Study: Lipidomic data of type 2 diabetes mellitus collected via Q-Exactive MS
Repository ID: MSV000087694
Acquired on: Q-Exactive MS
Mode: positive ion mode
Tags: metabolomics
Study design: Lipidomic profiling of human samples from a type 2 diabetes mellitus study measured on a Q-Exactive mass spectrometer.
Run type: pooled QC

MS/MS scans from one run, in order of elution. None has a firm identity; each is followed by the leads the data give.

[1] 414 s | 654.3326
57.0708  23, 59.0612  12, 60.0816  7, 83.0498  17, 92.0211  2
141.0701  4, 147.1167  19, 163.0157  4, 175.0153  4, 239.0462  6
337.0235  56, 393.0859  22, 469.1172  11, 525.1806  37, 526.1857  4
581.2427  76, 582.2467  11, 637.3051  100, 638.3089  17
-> Best ion formula, uncertain: C33H54NO8P2+.

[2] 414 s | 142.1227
58.0660  36 C3H8N+ (loss of C5H8O), 60.0452  2, 71.0611  6, 72.0451  5 C3H6NO+ (loss of C5H10), 84.0814  100 C5H10N+ (loss of C3H6O)
85.0846  4, 99.0808  2, 142.1227  71 C8H16NO+ (precursor)
-> Likely formula C8H15NO ([M+H]+, ion C8H16NO+).

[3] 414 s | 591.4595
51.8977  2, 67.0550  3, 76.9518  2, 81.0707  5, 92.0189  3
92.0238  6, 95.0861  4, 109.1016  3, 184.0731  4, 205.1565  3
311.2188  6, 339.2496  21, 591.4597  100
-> Fragments with one fitting formula: 109.1016 C8H13+, 95.0861 C7H11+.

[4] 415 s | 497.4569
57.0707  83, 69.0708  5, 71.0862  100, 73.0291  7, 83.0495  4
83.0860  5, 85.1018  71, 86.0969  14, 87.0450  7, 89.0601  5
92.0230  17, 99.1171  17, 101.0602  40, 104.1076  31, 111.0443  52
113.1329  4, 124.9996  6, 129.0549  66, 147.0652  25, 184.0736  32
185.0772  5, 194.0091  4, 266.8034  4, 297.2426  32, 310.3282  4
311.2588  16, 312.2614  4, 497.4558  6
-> Fragments with one fitting formula: 129.0549 C6H9O3+, 111.0443 C6H7O2+, 104.1076 C5H14NO+, 101.0602 C5H9O2+, 99.1171 C7H15+, 86.0969 C5H12N+, 85.1018 C6H13+, 73.0291 C3H5O2+, 71.0862 C5H11+. Possible markers: 104.1076 (choline).

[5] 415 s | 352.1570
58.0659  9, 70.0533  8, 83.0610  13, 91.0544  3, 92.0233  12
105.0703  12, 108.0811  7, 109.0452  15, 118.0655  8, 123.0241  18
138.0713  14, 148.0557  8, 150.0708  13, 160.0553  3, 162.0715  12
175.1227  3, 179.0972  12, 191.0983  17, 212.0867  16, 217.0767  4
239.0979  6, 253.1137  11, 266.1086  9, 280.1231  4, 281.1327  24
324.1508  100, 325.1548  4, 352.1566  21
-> Fragments with one fitting formula: 118.0655 C8H8N+, 108.0811 C7H10N+, 105.0703 C8H9+, 83.0610 C4H7N2+.

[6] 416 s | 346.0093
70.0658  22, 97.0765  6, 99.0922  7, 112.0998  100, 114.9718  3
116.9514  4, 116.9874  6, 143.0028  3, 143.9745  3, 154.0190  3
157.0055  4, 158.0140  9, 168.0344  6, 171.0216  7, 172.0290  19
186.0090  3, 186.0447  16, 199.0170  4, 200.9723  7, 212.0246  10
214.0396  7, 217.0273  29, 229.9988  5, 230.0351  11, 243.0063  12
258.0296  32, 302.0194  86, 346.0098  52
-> Mass differences fit CO2 to 302.0194. Fragments with one fitting formula: 99.0922 C5H11N2+, 97.0765 C5H9N2+, 70.0658 C4H8N+. Possible markers: 70.0658 (proline immonium).

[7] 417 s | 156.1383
58.0660  100 C3H8N+ (loss of C6H10O), 70.0658  4, 73.0766  3, 92.0237  3, 96.0811  10 C6H10N+ (loss of C3H8O)
97.0766  4, 98.0969  79 C6H12N+ (loss of C3H6O), 99.0811  4, 110.0715  5, 114.9525  8
156.1382  60 C9H18NO+ (precursor)
-> [M+H]+ of C9H17NO; best candidate, uncertain: Triacetonamine, CC1(C)CC(=O)CC(C)(C)N1.
Chance of each structure for C9H17NO [M+H]+: 66% Triacetonamine, CC1(C)CC(=O)CC(C)(C)N1 | 34% other

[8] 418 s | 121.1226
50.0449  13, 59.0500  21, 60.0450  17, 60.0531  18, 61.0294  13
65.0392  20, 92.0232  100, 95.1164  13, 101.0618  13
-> Not annotated.

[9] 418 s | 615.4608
87.0455  1, 89.0601  1, 92.0225  7, 94.0008  1, 95.0052  2
140.0404  1, 178.0309  2, 227.0434  2, 317.8942  1, 335.2209  12 C18H32NaO4+
337.2364  7 C18H34NaO4+, 517.7105  2, 615.4600  100 C36H64NaO6+ (precursor)
-> Best ion formula, uncertain: C36H64NaO6+. A better scan would help confirm this.

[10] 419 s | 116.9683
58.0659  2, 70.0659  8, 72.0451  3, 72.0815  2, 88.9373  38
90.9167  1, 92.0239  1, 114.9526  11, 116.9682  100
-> Likely inorganic or metal-containing ion.

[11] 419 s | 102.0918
53.0031  16, 58.0658  10 C3H8N+ (loss of C2H4O), 59.0500  100 C3H7O+ (loss of C2H5N), 60.0452  25 C2H6NO+ (loss of C3H6), 60.0533  8
61.0292  50, 74.0971  22 C4H12N+ (loss of CO), 84.0896  2, 92.0231  9, 102.0918  25 C5H12NO+ (precursor)
-> Best ion formula, uncertain: C5H12NO+. Possibly formed in the source.

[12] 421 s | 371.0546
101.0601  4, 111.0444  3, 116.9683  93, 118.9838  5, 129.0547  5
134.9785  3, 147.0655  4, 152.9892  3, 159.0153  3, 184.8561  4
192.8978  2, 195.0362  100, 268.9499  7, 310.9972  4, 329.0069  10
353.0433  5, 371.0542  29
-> Likely metal adduct ion.

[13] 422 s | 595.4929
67.0550  62 C5H7+, 69.0706  61 C5H9+, 71.0863  13 C5H11+, 79.0549  13 C6H7+, 81.0705  88 C6H9+
83.0861  47 C6H11+, 85.1016  14 C6H13+, 92.0234  15, 93.0704  45 C7H9+, 95.0860  100 C7H11+
97.1017  51 C7H13+, 105.0701  13 C8H9+, 107.0861  20 C8H11+, 109.1017  44 C8H13+, 111.1171  12 C8H15+
121.1016  44 C9H13+, 123.1169  13 C9H15+, 133.1014  17 C10H13+, 135.1169  13 C10H15+, 139.1121  13 C9H15O+
147.1165  11 C11H15+, 149.1324  18 C11H17+, 279.2325  37 C18H31O2+, 316.2016  57, 405.3708  18
559.4686  54, 560.4791  17, 577.4832  75 C36H65O5+ (loss of H2O)
-> Best ion formula, uncertain: C36H67O6+.

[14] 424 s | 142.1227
58.0660  38 C3H8N+ (loss of C5H8O), 71.0611  7, 72.0452  5 C3H6NO+ (loss of C5H10), 83.0862  2, 84.0814  100 C5H10N+ (loss of C3H6O)
85.0846  3, 99.0810  3, 142.1227  72 C8H16NO+ (precursor)
-> Likely formula C8H15NO ([M+H]+, ion C8H16NO+).

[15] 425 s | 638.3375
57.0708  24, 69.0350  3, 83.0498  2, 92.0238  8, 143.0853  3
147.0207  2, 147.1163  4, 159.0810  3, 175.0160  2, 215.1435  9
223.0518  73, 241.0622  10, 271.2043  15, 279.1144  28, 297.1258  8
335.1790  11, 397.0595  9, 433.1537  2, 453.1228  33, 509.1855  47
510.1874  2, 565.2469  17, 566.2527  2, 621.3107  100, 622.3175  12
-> Best ion formula, uncertain: C33H54NO7P2+.
